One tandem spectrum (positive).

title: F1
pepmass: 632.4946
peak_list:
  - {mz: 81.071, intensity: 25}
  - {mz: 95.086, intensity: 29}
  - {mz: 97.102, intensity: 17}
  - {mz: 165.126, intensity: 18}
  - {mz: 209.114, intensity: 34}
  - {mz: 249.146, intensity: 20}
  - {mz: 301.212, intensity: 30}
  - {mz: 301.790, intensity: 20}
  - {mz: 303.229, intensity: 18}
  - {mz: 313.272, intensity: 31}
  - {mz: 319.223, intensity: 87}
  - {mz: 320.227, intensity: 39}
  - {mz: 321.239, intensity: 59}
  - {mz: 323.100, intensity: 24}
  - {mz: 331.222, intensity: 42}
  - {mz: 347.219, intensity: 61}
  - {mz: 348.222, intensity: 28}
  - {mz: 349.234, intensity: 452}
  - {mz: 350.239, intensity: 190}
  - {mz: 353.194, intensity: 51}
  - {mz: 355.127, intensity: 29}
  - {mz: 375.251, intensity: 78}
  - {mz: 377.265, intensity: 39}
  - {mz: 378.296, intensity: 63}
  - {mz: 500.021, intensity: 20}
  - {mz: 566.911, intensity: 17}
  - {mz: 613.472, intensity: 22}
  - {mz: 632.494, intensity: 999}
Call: By mass alone: 95.086 C7H11+, 81.071 C6H9+. Formula: undetermined. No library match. RT 773 s.

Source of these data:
Species: Desmonostoc muscorum
Instrument: Q Exactive Focus
Preparation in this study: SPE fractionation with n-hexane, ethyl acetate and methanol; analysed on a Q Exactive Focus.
Run details: material: cyanobacterial biomass extract; method: Q Exactive Focus; strain: LEGE 12446
Title: Desmonostoc muscorum LEGE 12446
Tags: Cyanobacteria, Natural Products
